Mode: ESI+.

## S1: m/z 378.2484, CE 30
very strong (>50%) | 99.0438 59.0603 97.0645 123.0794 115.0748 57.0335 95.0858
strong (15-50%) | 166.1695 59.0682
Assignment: Tentative composition C18H36NO7+. This scan alone may not settle the call. The spectrum may be mixed. RT = 6.3 min.
Annotated peaks: 57.0335 C3H5O+ | 95.0858 C7H11+ | 97.0645 C6H9O+ | 99.0438 C5H7O2+ | 115.0748 C6H11O2+ | 123.0794 C8H11O+

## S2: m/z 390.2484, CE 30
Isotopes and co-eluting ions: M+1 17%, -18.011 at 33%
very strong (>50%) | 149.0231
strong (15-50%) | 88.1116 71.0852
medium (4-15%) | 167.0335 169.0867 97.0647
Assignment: Small ions: 97.0647 C6H9O+, 88.1116 C5H14N+, 71.0852 C5H11+. RT = 6.4 min

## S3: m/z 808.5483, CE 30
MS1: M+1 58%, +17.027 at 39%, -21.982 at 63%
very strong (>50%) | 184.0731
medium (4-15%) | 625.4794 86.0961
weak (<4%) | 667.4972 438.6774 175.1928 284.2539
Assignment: Tentative composition C45H79NO9P+. RT = 6.4 min.
Annotated peaks: 86.0961 C5H12N+ | 184.0731 C5H15NO4P+ | 625.4794 C33H70O8P+ (C12H9NO lost)

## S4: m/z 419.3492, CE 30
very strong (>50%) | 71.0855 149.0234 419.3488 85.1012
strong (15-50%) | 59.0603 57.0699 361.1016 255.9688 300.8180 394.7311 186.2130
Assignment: Tentative formulas, best first: C25H48NaO3+, score 0.10. Small ions: 85.1012 C6H13+, 71.0855 C5H11+, 59.0603 C2H7N2+, 57.0699 C4H9+. The spectrum may be mixed. RT = 6.4 min

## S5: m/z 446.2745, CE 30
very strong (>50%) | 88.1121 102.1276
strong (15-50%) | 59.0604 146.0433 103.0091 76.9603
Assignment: Small ions: 102.1276 C6H16N+, 88.1121 C5H14N+, 59.0604 C2H7N2+. The spectrum may be mixed. RT = 6.4 min

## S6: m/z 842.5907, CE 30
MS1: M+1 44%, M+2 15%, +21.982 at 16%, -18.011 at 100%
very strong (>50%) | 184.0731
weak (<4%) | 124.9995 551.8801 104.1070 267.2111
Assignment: C46H85NO10P+; most likely C46H84NO10P as [M+H]+. No structure assigned. Class: Glycerophospholipids. RT = 6.4 min.
Annotated peaks: 184.0731 C5H15NO4P+

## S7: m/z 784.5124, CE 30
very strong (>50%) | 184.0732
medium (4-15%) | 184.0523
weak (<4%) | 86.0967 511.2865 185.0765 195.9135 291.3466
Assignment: Tentatively the lipid PC 34:5;O2 (C42H74NO10P, [M+H]+). The spectrum may be mixed. RT = 6.4 min.
Annotated peaks: 184.0732 C5H15NO4P+

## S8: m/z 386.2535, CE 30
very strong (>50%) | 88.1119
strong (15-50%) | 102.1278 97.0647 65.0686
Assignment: Tentative composition C20H36NO6+. The spectrum may be mixed. RT = 6.4 min.
Annotated peaks: 88.1119 C5H14N+ | 97.0647 C6H9O+ | 102.1278 C6H16N+

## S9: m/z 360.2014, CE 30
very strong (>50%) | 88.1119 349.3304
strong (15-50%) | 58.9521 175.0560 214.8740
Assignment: Tentative composition C17H30NO7+. Another ion of the same compound would help confirm this. The spectrum may be mixed. RT = 6.4 min

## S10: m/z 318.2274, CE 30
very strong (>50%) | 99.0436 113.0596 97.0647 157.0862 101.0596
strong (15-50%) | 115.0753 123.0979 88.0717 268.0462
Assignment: Tentative composition C16H32NO5+. The spectrum may be mixed. RT = 6.4 min.
Annotated peaks: 97.0647 C6H9O+ | 99.0436 C5H7O2+ | 101.0596 C5H9O2+ | 113.0596 C6H9O2+ | 115.0753 C6H11O2+ | 157.0862 C8H13O3+ (C8H19NO2 lost)

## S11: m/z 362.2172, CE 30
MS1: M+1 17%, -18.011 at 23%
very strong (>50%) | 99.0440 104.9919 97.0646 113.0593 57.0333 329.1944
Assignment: Tentative composition C17H32NO7+. RT = 6.4 min.
Annotated peaks: 57.0333 C3H5O+ | 97.0646 C6H9O+ | 99.0440 C5H7O2+ | 113.0593 C6H9O2+
Candidates for C17H28O7 [M+NH4]+, with the chance of each: [6-oxo-6-(2-prop-2-enoyloxyethoxy)hexyl] 6-hydroxyhexanoate, C=CC(=O)OCCOC(=O)CCCCCOC(=O)CCCCCO 0.16 | something else 0.84

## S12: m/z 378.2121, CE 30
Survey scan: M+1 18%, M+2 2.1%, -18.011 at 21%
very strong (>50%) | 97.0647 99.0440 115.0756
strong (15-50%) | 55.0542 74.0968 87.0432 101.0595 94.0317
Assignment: Tentative composition C17H32NO8+. This scan alone may not settle the call. RT = 6.4 min.
Annotated peaks: 55.0542 C4H7+ | 74.0968 C4H12N+ | 87.0432 C4H7O2+ | 97.0647 C6H9O+ | 99.0440 C5H7O2+ | 101.0595 C5H9O2+ | 115.0756 C6H11O2+
Candidates for C17H28O8 [M+NH4]+, with the chance of each: C(OCC(COCC1CO1)(COCC1CO1)COCC1CO1)C1CO1 0.15 | something else 0.85

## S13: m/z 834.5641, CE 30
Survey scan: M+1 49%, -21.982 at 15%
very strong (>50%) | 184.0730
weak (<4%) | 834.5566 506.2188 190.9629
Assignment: Tentatively the lipid PS 41:5 (C47H82NO10P, [M+H-H2O]+). RT = 6.4 min.
Annotated peaks: 184.0730 C5H15NO4P+ | 834.5566 C47H81NO9P+ precursor

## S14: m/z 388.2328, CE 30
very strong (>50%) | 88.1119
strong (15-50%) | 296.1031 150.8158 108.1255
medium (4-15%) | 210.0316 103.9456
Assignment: Tentative composition C19H34NO7+. Another ion of the same compound would help confirm this. The spectrum may be mixed. RT = 6.4 min.
Annotated peaks: 88.1119 C5H14N+

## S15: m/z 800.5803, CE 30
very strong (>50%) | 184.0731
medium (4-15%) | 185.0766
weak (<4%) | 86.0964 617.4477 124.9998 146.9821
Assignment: Likely the lipid PC 36:3;O (C44H82NO9P, [M+H]+). The spectrum may be mixed. RT = 6.4 min.
Annotated peaks: 184.0731 C5H15NO4P+

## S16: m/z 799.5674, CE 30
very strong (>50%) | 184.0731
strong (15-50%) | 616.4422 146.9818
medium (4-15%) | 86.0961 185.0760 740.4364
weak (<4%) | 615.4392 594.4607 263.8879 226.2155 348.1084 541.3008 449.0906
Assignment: Likely the lipid PC 36:4;O (C44H80NO9P, [M+H]+). What was isolated is the M+1 isotope of that ion. The spectrum may be mixed. RT = 6.4 min

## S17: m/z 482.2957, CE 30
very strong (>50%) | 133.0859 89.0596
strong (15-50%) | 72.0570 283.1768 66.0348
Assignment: Ion formula C22H44NO10+; adduct and structure open. This scan alone may not settle the call. The spectrum may be mixed. RT = 6.4 min.
Annotated peaks: 89.0596 C4H9O2+ | 133.0859 C6H13O3+

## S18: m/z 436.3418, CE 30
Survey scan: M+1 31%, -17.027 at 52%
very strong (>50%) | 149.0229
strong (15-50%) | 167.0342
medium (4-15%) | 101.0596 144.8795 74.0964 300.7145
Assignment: Tentative composition C26H46NO4+. RT = 6.4 min.
Annotated peaks: 101.0596 C5H9O2+ | 149.0229 C8H5O3+ | 167.0342 C8H7O4+
Candidates for C26H42O4 [M+NH4]+, with the chance of each: Dinonyl phthalate, CCCCCCCCCOC(=O)c1ccccc1C(=O)OCCCCCCCCC 0.15 | 2-octadecoxycarbonylbenzoic acid, CCCCCCCCCCCCCCCCCCOC(=O)c1ccccc1C(=O)O 0.04 | Octyl decyl phthalate, CCCCCCCCCCOC(=O)c1ccccc1C(=O)OCCCCCCCC 0.04 | something else 0.77

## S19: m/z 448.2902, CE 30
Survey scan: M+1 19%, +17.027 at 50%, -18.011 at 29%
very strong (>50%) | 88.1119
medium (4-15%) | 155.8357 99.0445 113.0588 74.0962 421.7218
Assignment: Tentative composition C22H42NO8+. RT = 6.4 min.
Annotated peaks: 74.0962 C4H12N+ | 88.1119 C5H14N+ | 99.0445 C5H7O2+ | 113.0588 C6H9O2+

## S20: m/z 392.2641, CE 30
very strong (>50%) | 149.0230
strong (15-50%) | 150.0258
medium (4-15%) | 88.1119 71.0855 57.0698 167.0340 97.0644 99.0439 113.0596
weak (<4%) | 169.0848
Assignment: Tentative composition C19H38NO7+. Another ion of the same compound would help confirm this. The spectrum may be mixed. RT = 6.4 min.
Annotated peaks: 57.0698 C4H9+ | 71.0855 C5H11+ | 88.1119 C5H14N+ | 97.0644 C6H9O+ | 99.0439 C5H7O2+ | 113.0596 C6H9O2+ | 149.0230 C8H5O3+ | 167.0340 C8H7O4+

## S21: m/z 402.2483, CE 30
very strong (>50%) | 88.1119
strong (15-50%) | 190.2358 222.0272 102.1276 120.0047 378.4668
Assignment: Tentative composition C20H36NO7+. Another ion of the same compound would help confirm this. The spectrum may be mixed. RT = 6.4 min.
Annotated peaks: 88.1119 C5H14N+ | 102.1276 C6H16N+

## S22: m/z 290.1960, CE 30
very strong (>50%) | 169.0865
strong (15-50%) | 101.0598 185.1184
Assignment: Tentative composition C14H28NO5+. This scan alone may not settle the call. Much of the strong signal is not assigned to this ion. The spectrum may be mixed. RT = 6.4 min

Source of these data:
Source: Caenorhabditis elegans
Acquired on: Thermo Orbitrap ID-X Tribrid
Sample: medium: NGM plates with OP50, 51 mM NaCl; material: whole worms (day 1 adults); genotype: osm-8(dr170) ptr-23(dr180) double mutant; method: positive mode lipidomics, C18; time: day 1 adult; sample source: C.Elegans tissue
Title: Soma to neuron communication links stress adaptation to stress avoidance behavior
